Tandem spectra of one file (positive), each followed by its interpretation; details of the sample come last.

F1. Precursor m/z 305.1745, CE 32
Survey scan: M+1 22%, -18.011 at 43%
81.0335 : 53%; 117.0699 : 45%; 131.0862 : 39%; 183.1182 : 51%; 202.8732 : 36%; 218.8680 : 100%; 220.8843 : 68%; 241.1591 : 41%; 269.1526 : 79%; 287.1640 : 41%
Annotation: The ion is C18H25O4+. Estimated probability 0.94. Observed at 542 s.
Annotated peaks: 81.0335 C5H5O+; 117.0699 C9H9+ (loss of C9H16O4); 131.0862 C10H11+ (loss of C8H14O4); 241.1591 C17H21O+ (loss of CH2O2 + H2O); 287.1640 C18H23O3+ (loss of H2O)

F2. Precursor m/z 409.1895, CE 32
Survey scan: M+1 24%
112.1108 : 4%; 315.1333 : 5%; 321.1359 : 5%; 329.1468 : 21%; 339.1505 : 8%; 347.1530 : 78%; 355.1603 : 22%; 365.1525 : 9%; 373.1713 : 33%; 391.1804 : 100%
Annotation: Likely metal adduct ion. Estimated probability 0.63. Observed at 546 s.

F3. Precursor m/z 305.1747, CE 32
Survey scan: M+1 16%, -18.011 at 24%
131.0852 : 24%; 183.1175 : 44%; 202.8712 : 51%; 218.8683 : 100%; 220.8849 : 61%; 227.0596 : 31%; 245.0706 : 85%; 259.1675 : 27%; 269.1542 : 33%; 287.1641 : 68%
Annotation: The ion is C18H25O4+. This scan alone may not settle the call. Observed at 547 s.

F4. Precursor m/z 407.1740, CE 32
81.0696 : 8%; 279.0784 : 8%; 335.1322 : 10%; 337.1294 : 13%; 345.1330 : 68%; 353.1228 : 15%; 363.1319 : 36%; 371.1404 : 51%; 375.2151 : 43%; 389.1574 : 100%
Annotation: Small ions: 81.0696 C6H9+. The spectrum may be mixed. Observed at 545 s.

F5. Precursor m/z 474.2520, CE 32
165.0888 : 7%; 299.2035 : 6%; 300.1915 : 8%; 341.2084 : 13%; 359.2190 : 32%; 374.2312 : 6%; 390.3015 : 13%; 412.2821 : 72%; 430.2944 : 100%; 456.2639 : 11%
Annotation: The ion is C23H40NO7S+. This scan alone may not settle the call. The spectrum may be mixed. Observed at 542 s.

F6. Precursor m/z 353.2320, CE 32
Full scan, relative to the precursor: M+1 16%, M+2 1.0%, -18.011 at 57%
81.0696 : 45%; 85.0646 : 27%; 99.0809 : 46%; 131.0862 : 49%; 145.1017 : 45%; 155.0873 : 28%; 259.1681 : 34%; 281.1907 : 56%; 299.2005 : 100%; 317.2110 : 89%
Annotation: Ion C20H33O5+, likely [M+H]+ of C20H32O5; structure open. Likely class: Fatty Acyls. Estimated probability 0.89. Observed at 544 s.
Chance of each structure: 0.30 15-keto Prostaglandin E1, CCCCCC(=O)C=CC1C(O)CC(=O)C1CCCCCCC(=O)O as [M+H]+; 0.13 CC(O)CCCC(O)C=CC1C=CC(=O)C1CCCCCCC(=O)O as [M+H]+; 0.12 PGI2, CCCCCC(O)C=CC1C(O)CC2OC(=CCCCC(=O)O)CC21 as [M+H]+; 0.07 20-hydroxy prostaglandin A1, O=C(O)CCCCCCC1C(=O)C=CC1C=CC(O)CCCCCO as [M+H]+; 0.04 CCC(O)CCC(O)C=CC1C(O)CC(O)C1CC=CCCCC(=O)O as [M+H-H2O]+; 0.34 other
Annotated peaks: 81.0696 C6H9+; 85.0646 C5H9O+; 99.0809 C6H11O+; 131.0862 C10H11+; 145.1017 C11H13+; 281.1907 C20H25O+ (loss of H8O4); 299.2005 C20H27O2+ (loss of 3 H2O); 317.2110 C20H29O3+ (loss of 2 H2O)

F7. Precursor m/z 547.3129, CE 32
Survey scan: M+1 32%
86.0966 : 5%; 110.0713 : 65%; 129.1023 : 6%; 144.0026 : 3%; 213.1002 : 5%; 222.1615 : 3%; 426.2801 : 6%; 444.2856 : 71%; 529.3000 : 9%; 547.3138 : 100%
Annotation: The ion is C28H43N4O7+. Likely class: Carboxylic acids and derivatives. This scan alone may not settle the call. Estimated probability 0.97. Observed at 547 s.
Annotated peaks: 86.0966 C5H12N+; 110.0713 C5H8N3+; 129.1023 C6H13N2O+; 444.2856 C25H38N3O4+ (loss of C3H5NO3); 547.3138 C28H43N4O7+ precursor

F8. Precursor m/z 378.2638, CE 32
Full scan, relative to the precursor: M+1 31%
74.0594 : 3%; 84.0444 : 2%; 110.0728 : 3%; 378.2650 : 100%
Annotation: Ion formula probably C22H36NO4+. Estimated probability 0.90. Observed at 546 s.
Annotated peaks: 74.0594 C3H8NO+; 84.0444 C4H6NO+; 378.2650 C22H36NO4+ precursor

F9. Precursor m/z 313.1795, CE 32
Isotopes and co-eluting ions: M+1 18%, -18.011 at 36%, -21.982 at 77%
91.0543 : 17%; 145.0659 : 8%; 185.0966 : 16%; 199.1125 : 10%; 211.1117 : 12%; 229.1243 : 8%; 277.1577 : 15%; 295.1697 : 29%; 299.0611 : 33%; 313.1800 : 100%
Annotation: Losses from the precursor: H2O to 295.1697, 2 H2O to 277.1577. Small ions: 91.0543 C7H7+. Possible markers: 91.0543 (benzyl or tropylium). Observed at 543 s.

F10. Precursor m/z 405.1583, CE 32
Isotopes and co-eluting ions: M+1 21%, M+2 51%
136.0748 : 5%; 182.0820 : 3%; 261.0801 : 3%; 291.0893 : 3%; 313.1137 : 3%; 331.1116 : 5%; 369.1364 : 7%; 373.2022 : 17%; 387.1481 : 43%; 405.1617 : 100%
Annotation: Losses from the precursor: H2O to 387.1481, 2 H2O to 369.1364. Observed at 545 s.

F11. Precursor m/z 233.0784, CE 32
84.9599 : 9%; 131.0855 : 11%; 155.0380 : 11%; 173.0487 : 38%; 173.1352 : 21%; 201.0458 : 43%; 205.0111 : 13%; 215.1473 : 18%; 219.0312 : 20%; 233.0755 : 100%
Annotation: Small ions: 131.0855 C10H11+. The spectrum may be mixed. Observed at 543 s.

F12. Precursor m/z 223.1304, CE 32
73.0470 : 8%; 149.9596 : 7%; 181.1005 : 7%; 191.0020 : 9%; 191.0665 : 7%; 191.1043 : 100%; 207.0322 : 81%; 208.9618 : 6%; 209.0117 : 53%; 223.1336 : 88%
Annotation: Ion C11H20NaO3+, likely [M+Na]+ of C11H20O3; structure open. The spectrum may be mixed. Observed at 546 s.

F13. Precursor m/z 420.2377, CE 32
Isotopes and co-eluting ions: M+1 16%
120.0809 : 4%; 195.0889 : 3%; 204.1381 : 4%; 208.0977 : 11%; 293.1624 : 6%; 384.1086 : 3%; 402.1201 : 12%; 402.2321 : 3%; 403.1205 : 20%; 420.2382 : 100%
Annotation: Ion formula probably C23H34NO6+. Observed at 544 s.

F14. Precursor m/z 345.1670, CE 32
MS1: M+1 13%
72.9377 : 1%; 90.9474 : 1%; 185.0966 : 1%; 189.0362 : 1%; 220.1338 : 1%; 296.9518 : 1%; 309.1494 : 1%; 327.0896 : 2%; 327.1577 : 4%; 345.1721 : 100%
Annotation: Losses from the precursor: H2O to 327.1577. Observed at 543 s.

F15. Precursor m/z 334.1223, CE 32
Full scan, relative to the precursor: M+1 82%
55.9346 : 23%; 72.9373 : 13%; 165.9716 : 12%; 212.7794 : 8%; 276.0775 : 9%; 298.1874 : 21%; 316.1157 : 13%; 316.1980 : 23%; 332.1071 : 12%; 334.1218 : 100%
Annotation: Reads as iron adduct ion (FeC17H26O3+). This scan alone may not settle the call. Estimated probability 0.87. Observed at 545 s.

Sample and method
Acquired on: Thermo Q Exactive HF-X Orbitrap
Sample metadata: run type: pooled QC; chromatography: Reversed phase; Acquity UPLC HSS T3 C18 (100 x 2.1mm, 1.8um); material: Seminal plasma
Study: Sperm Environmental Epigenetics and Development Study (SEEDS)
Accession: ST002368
